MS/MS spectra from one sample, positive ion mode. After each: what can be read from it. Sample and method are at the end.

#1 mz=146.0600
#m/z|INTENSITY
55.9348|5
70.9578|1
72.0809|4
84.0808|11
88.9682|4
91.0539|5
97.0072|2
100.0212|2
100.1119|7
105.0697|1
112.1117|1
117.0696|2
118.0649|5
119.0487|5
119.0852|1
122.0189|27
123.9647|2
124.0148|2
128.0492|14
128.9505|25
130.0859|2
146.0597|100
Best ion formula, uncertain: C9H8NO+. Eluted at 0.6 min.

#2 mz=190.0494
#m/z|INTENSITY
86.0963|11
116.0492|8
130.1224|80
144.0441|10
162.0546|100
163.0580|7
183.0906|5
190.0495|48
[M+H]+ of C10H7NO3; best candidate, uncertain: Kynurenic acid, O=C(O)c1cc(=O)c2ccccc2[nH]1. Class: Quinolines and derivatives. Estimated probability 0.67. Eluted at 0.7 min.
Chance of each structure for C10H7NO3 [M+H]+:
  67% Kynurenic acid, O=C(O)c1cc(=O)c2ccccc2[nH]1
  5% 8-hydroxy-2-quinolinecarboxylic acid, O=C(O)c1ccc2cccc(O)c2n1
  3% 3-Hydroxyquinoline-2-carboxylic acid, O=C(O)c1nc2ccccc2cc1O
  25% not listed

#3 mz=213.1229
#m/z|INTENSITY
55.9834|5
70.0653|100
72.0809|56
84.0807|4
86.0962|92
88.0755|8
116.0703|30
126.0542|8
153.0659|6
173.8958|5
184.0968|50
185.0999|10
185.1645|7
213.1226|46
Fragments: 184.0968 C9H14NO3+, 126.0542 C6H8NO2+, 116.0703 C5H10NO2+, 86.0962 C5H12N+, 72.0809 C4H10N+, 70.0653 C4H8N+. Tentatively Pro-Pro, O=C(O)C1CCCN1C(=O)C1CCCN1 or a related isomer (C10H16N2O3, [M+H]+). Class: Carboxylic acids and derivatives. Estimated probability 0.54. Eluted at 0.7 min.
Chance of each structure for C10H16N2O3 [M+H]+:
  54% Pro-Pro, O=C(O)C1CCCN1C(=O)C1CCCN1
  46% not listed

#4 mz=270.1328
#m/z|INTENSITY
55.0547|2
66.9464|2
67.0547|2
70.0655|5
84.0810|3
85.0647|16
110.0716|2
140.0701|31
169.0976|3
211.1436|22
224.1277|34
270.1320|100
Fragment formulas: 224.1277 C12H18NO3+, 140.0701 C7H10NO2+. Best ion formula, uncertain: C13H20NO5+. Estimated probability 0.82. Eluted at 0.7 min.

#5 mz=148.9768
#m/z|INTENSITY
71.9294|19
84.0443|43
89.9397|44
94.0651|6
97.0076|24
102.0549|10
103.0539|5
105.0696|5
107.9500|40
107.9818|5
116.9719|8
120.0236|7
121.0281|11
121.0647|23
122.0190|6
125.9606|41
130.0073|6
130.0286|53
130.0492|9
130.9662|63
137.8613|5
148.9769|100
Probably not a sample metabolite as such: iron adduct ion, FeC2H7NO3+. Estimated probability 0.97. Eluted at 0.7 min.

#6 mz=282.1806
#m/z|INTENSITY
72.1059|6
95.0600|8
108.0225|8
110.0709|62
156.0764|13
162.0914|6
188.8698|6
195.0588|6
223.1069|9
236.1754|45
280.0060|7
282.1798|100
Tentatively 3-(1H-imidazol-5-yl)-2-(octanoylamino)propanoic acid, CCCCCCCC(=O)NC(Cc1cnc[nH]1)C(=O)O or a related isomer (C14H23N3O3, [M+H]+). Class: Carboxylic acids and derivatives. Estimated probability 0.66. Eluted at 0.7 min.

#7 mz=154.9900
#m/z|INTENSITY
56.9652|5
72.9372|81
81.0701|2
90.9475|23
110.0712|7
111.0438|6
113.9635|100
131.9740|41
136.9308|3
Likely inorganic or metal-containing ion. Estimated probability 0.80. Eluted at 0.7 min.

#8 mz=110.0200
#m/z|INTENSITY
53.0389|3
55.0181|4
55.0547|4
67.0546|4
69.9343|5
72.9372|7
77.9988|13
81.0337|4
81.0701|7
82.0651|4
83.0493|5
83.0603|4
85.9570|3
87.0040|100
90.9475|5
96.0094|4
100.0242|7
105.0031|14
Probably not a sample metabolite as such: magnesium adduct ion, MgC2H4N3O+. This scan alone may not settle the call. Estimated probability 0.90. Eluted at 0.8 min.

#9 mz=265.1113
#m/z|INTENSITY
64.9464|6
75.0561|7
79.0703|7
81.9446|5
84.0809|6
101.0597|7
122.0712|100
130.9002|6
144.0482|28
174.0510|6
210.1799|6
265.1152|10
Assigned ions: 144.0482 C6H10NOS+, 122.0712 C6H8N3+, 75.0561 C2H7N2O+. Best ion formula, uncertain: C12H17N4OS+. Class: Diazines. Estimated probability 0.82. Eluted at 0.8 min.

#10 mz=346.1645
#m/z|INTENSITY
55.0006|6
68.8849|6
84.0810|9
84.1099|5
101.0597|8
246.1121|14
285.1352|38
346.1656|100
[M+H]+ of C19H23NO5; best candidate, uncertain: COc1cccc(OC)c1OCCNCC1COc2ccccc2O1. This scan alone may not settle the call. Estimated probability 0.53. Eluted at 0.8 min.
Chance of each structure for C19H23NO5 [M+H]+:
  53% COc1cccc(OC)c1OCCNCC1COc2ccccc2O1
  47% not listed

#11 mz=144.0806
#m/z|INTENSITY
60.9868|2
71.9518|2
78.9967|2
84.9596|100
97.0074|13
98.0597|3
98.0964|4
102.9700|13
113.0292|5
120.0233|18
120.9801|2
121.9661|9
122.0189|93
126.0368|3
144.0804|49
Best ion formula, uncertain: C10H10N+. This spectrum alone may not be enough to confirm it. Some main peaks are unassigned, so the spectrum may be mixed. Eluted at 0.9 min.

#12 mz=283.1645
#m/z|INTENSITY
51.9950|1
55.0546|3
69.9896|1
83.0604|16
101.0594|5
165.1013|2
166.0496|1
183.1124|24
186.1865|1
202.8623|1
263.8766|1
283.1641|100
Best ion formula, uncertain: C14H23N2O4+. Estimated probability 0.62. Eluted at 1.0 min.
Chance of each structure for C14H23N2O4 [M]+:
  16% Cc1n(CCCCC(=O)O)cc[n+]1CCCCC(=O)O (in silico)
  84% not listed

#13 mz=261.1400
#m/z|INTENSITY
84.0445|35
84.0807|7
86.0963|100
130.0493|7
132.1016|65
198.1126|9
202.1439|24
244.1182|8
By mass alone: 132.1016 C6H14NO2+, 86.0963 C5H12N+, 84.0807 C5H10N+, 84.0445 C4H6NO+. Often a marker: 86.0963 (leucine or isoleucine immonium), 84.0445 (glutamate or glutamine fragment); isomers are possible. Eluted at 1.0 min.

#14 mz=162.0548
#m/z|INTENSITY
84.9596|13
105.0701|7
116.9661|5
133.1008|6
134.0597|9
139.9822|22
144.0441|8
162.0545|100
Best ion formula, uncertain: C9H8NO2+. Eluted at 1.0 min.

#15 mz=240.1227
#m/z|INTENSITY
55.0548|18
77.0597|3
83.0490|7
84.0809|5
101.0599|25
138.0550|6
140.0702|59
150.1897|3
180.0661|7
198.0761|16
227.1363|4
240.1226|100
Best ion formula, uncertain: C12H18NO4+. This scan alone may not settle the call. Estimated probability 0.79. Eluted at 1.0 min.

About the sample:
Organism: Mus musculus
Instrument: Q Exactive
Sleep: sleep deprivation
Extract: methanol-water (1:1)
Strain: C57BL/6N
Treatment: MV
Method: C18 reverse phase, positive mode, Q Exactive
Material: stool
Time: pre sleep deprivation
Latitude and longitude as deposited: 42.06 N, 87.67 W
Title: ONR Primary - Stool
Accession: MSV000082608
